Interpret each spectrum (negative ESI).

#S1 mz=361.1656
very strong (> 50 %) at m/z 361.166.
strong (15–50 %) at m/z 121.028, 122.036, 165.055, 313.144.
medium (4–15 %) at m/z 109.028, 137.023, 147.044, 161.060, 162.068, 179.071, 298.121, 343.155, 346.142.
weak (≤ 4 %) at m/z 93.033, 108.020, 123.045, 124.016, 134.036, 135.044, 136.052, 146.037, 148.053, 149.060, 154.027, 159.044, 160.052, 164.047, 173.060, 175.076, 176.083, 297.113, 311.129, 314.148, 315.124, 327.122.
Losses from the precursor: H2O to 343.155. Fragments with one fitting formula: 122.036 C5H4N3O-. Formula: undetermined. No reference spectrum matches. Energy setting: 27.5.

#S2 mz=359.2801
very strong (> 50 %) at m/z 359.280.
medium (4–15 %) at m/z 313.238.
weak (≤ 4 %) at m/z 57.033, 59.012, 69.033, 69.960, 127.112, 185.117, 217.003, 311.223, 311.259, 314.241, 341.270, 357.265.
Losses from the precursor: H2O to 341.270, C2H6O to 313.238. Candidate ion formulas, none certain: C20H39O5-, score 0.91. Top candidate: [M-H]- of C20H40O5. If C20H39O5-: main product ions: 341.270 C20H37O4-, 313.238 C18H33O4-, 311.259 C19H35O3-, 311.223 C18H31O4-. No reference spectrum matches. Energy setting: 27.5.

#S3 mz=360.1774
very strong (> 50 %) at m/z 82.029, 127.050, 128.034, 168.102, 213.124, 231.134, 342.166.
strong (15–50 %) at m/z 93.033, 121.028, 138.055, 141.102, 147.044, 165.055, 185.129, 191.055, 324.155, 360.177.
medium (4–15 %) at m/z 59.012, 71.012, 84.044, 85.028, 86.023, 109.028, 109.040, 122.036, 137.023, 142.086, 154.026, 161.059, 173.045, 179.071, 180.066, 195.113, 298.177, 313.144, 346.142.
Best ion formula, uncertain: C15H26N3O7-. Energy setting: 27.5.

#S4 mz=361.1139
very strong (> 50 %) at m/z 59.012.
Likely formula C15H22O10 ([M-H]-, ion C15H21O10-). Energy setting: 27.5.

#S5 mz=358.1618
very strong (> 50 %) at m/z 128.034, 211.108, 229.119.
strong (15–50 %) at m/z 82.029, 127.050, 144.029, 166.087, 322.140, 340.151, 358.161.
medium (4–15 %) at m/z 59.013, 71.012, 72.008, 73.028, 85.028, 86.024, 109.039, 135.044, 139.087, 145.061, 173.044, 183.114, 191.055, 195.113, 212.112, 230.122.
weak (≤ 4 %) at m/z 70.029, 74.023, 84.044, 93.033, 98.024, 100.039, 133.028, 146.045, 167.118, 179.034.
Best ion formula, uncertain: C15H24N3O7-. Energy setting: 27.5.

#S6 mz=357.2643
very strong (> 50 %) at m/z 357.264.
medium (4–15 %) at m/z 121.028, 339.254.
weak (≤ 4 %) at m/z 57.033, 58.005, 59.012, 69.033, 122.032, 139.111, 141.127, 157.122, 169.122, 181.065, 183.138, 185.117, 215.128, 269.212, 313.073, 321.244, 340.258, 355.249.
Likely formula C20H38O5 ([M-H]-, ion C20H37O5-). Energy setting: 27.5.

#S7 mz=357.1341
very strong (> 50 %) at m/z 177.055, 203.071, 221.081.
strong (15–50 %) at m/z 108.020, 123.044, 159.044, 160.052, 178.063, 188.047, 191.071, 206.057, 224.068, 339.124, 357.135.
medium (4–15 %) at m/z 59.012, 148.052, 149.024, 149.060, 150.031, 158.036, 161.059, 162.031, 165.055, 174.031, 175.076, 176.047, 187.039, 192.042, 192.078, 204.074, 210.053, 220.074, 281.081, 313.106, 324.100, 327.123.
Losses from the precursor: H2O to 339.124. Fragments with one fitting formula: 150.031 C6H4N3O2-, 108.020 C4H2N3O-. Formula: undetermined. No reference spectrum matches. Energy setting: 27.5.

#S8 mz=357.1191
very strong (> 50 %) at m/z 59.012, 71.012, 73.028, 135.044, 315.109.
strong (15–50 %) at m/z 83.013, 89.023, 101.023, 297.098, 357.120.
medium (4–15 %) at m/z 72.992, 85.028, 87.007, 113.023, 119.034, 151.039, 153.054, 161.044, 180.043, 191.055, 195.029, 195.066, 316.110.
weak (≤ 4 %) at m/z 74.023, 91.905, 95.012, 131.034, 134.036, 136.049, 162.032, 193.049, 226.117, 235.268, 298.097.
Losses from the precursor: C2H2O to 315.109, C2H4O2 to 297.098. Formula: undetermined. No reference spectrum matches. Energy setting: 27.5.

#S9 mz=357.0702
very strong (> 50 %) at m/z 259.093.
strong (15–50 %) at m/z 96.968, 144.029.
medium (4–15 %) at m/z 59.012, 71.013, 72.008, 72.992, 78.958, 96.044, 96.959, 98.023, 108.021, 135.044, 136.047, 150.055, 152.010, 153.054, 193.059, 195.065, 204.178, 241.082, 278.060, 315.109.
Losses from the precursor: H3PO4 to 259.093. Fragments with one fitting formula: 108.021 C4H2N3O-. Formula: undetermined. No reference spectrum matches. Energy setting: 27.5.

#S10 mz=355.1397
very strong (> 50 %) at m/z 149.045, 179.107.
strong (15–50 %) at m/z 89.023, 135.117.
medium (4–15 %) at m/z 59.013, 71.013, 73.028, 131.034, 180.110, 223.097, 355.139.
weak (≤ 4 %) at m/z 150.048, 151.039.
Losses from the precursor: C5H8O4 to 223.097, C6H8O6 to 179.107. Formula: undetermined. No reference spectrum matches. Energy setting: 27.5.

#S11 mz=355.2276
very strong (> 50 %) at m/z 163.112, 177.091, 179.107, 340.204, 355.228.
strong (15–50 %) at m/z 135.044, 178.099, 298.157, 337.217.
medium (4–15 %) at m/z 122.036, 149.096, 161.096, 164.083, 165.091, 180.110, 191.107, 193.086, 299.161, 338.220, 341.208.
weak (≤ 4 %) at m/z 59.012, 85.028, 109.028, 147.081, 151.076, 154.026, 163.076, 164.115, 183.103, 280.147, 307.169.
Losses from the precursor: H2O to 337.217. Fragments with one fitting formula: 122.036 C5H4N3O-. Formula: undetermined. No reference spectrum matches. Energy setting: 27.5.

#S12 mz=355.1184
very strong (> 50 %) at m/z 175.039, 355.119 [C20H19O6- (precursor)].
strong (15–50 %) at m/z 176.047, 190.063 [C11H10O3-•], 204.042 [C11H8O4-•], 208.037 [C10H8O5-•], 219.066 [C12H11O4-], 222.053 [C11H10O5-•].
medium (4–15 %) at m/z 119.049 [C8H7O-], 147.044, 189.055 [C11H9O3-], 217.050 [C12H9O4-], 218.058 [C12H10O4-•], 279.066 [C17H11O4- loss of C3H8O2], 295.061 [C17H11O5- loss of C3H8O], 296.069 [C17H12O5-•], 307.061 [C18H11O5- loss of C2H8O], 311.092, 322.084.
weak (≤ 4 %) at m/z 71.012, 99.044, 149.023, 177.051, 220.069, 267.066, 294.090, 310.085, 312.098, 325.108, 327.124, 337.109.
Composition C20H19O6-; not identified further. Estimated probability 1.00. Energy setting: 27.5.

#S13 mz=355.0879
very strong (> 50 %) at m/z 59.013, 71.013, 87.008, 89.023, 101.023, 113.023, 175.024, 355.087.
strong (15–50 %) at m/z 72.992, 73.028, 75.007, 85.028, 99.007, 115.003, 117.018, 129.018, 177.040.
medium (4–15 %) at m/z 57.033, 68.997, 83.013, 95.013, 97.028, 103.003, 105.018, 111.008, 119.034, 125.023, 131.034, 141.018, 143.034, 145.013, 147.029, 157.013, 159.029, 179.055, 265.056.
Likely formula C12H20O12 ([M-H]-, ion C12H19O12-). Energy setting: 27.5.

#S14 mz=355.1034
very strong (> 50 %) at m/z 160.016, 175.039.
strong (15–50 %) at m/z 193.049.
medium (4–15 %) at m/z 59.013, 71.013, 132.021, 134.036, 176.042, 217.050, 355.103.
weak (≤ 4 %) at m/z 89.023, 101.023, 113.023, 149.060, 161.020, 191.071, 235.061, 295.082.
Best ion formula, uncertain: C16H19O9-. The call may need more than this one scan. Energy setting: 27.5.

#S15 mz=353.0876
very strong (> 50 %) at m/z 191.055 [C7H11O6-].
medium (4–15 %) at m/z 85.028, 93.033, 135.044, 173.045.
weak (≤ 4 %) at m/z 127.039, 179.034, 192.059.
[M-H]- of C16H18O9; best candidate, uncertain: Chlorogenic Acid, O=C(C=Cc1ccc(O)c(O)c1)OC1CC(O)(C(=O)O)CC(O)C1O. The call may need more than this one scan. Estimated probability 0.53. Energy setting: 27.5.
Ranked candidates for C16H18O9 [M-H]-: Chlorogenic Acid, O=C(C=Cc1ccc(O)c(O)c1)OC1CC(O)(C(=O)O)CC(O)C1O, p=0.53; none of these, p=0.47

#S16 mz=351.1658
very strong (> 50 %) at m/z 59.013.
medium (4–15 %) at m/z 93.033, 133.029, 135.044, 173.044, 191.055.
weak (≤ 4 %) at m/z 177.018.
Best ion formula, uncertain: C15H27O9-. The call may need more than this one scan. Energy setting: 27.5.

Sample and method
Organism listed for the study: Hemerocallis fulva
Instrument: Q Exactive
Title: Reference metabolome of Hemerocallis fulva, several tissues, redundant spectra removed
